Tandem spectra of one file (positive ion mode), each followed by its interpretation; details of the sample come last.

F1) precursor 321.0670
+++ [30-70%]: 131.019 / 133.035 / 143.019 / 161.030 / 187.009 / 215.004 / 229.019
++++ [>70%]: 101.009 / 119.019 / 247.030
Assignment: No annotation. CE 27.5.

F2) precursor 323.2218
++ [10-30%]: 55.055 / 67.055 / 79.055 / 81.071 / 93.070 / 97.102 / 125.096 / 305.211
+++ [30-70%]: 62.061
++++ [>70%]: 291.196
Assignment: A weak lead: FA 18:4;O2 methyl ester, C19H30O4, [M+H]+. CE 27.5.
Peaks: 55.055 C4H7+; 67.055 C5H7+; 79.055 C6H7+; 81.071 C6H9+; 93.070 C7H9+; 97.102 C7H13+; 125.096 C8H13O+; 291.196 C18H27O3+; 305.211 C19H29O3+

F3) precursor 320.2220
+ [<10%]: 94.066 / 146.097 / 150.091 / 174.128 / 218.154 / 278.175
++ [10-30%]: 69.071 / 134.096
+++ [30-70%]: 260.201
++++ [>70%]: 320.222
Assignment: Likely formula C19H29NO3 ([M+H]+, ion C19H30NO3+). CE 27.5.
Peaks: 69.071 C5H9+; 94.066 C6H8N+; 134.096 C9H12N+; 146.097 C10H12N+; 150.091 C9H12NO+; 174.128 C12H16N+; 218.154 C14H20NO+; 260.201 C17H26NO+; 278.175 C16H24NO3+; 320.222 C19H30NO3+ precursor

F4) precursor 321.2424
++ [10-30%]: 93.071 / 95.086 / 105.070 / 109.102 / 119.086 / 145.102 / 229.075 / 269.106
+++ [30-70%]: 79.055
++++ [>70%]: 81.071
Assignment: Likely formula C20H32O3 ([M+H]+, ion C20H33O3+). CE 27.5.
Peaks: 79.055 C6H7+; 81.071 C6H9+; 93.071 C7H9+; 95.086 C7H11+; 105.070 C8H9+; 109.102 C8H13+; 119.086 C9H11+; 145.102 C11H13+

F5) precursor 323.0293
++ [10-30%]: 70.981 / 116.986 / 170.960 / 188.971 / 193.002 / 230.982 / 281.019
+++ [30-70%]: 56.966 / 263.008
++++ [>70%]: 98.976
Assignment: Likely calcium adduct ion: CaC9H15O10+. CE 27.5.

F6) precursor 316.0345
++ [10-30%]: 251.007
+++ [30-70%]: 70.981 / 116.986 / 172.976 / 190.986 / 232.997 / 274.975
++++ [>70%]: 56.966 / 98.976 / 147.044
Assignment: Likely calcium adduct ion: CaC10H14NO8+. CE 27.5.

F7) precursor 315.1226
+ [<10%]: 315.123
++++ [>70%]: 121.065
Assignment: Likely formula C18H18O5 ([M+H]+, ion C18H19O5+). CE 27.5.
Possible structures for C18H18O5 [M+H]+ (probability): 0.22 [2-(4-methoxyphenyl)acetyl] 2-(4-methoxyphenyl)acetate, COc1ccc(CC(=O)OC(=O)Cc2ccc(OC)cc2)cc1; 0.78 other
Peaks: 121.065 C8H9O+; 315.123 C18H19O5+ precursor

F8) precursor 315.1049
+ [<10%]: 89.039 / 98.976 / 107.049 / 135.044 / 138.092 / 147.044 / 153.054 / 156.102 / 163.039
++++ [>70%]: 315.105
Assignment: By mass alone: 138.092 C8H12NO+, 107.049 C7H7O+, 89.039 C7H5+. CE 27.5.

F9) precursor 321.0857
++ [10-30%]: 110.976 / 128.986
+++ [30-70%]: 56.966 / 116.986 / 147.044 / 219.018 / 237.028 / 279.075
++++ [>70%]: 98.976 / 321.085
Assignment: Likely calcium adduct ion: CaC11H21O8+. CE 27.5.

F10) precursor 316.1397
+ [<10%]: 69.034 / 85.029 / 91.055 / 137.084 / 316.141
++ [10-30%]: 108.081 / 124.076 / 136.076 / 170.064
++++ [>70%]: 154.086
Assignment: Likely formula C14H21NO7 ([M+H]+, ion C14H22NO7+). Likely class: Organooxygen compounds. CE 27.5.
Peaks: 85.029 C4H5O2+; 108.081 C7H10N+; 124.076 C7H10NO+; 136.076 C8H10NO+; 154.086 C8H12NO2+; 316.141 C14H22NO7+ precursor

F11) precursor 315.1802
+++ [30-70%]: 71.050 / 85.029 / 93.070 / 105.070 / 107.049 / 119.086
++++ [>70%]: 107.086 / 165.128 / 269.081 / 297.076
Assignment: The ion is C16H27O6+. CE 27.5.
Peaks: 71.050 C4H7O+; 85.029 C4H5O2+; 93.070 C7H9+; 105.070 C8H9+; 107.049 C7H7O+; 107.086 C8H11+; 119.086 C9H11+; 165.128 C11H17O+

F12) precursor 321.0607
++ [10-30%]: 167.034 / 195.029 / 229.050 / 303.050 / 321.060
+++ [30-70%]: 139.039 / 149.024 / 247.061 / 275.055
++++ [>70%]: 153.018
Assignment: [M+H]+ of C15H12O8; best candidate, uncertain: Dihydromyricetin, O=C1c2c(O)cc(O)cc2OC(c2cc(O)c(O)c(O)c2)C1O. Likely class: Flavonoids. CE 27.5.
Possible structures for C15H12O8 [M+H]+ (probability): 0.64 Dihydromyricetin, O=C1c2c(O)cc(O)cc2OC(c2cc(O)c(O)c(O)c2)C1O; 0.15 O=C1C(O)c2c(O)cc(O)cc2OC1c1ccc(O)c(O)c1O; 0.05 O=C1c2c(O)cc(O)cc2OC(c2cc(O)c(O)cc2O)C1O; 0.05 O=C1c2c(O)cc(O)cc2OC(c2c(O)cc(O)cc2O)C1O; 0.11 other
Peaks: 139.039 C7H7O3+; 149.024 C8H5O3+; 153.018 C7H5O4+; 167.034 C8H7O4+; 195.029 C9H7O5+; 229.050 C13H9O4+; 247.061 C13H11O5+; 275.055 C14H11O6+; 303.050 C15H11O7+; 321.060 C15H13O8+ precursor

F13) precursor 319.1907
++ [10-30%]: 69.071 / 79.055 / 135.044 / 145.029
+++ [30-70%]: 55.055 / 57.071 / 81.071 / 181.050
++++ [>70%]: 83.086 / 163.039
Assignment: [M+H]+ of C19H26O4; best candidate, uncertain: CC1CCC(C(C)C)C(OC(=O)C=Cc2ccc(O)c(O)c2)C1. CE 27.5.
Possible structures for C19H26O4 [M+H]+ (probability): 0.65 CC1CCC(C(C)C)C(OC(=O)C=Cc2ccc(O)c(O)c2)C1; 0.35 other
Peaks: 55.055 C4H7+; 57.071 C4H9+; 69.071 C5H9+; 79.055 C6H7+; 81.071 C6H9+; 83.086 C6H11+; 135.044 C8H7O2+; 145.029 C9H5O2+; 163.039 C9H7O3+; 181.050 C9H9O4+

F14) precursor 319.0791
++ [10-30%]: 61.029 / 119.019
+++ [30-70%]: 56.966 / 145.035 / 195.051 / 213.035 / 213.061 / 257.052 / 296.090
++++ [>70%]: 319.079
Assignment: Unknown. CE 27.5.

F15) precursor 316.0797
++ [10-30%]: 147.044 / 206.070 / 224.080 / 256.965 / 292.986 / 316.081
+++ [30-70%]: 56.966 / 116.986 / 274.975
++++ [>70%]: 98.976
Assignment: Not annotated. CE 27.5.

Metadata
Species named by the depositors: Biancaea decapetala
MS platform: Q Exactive
Dataset: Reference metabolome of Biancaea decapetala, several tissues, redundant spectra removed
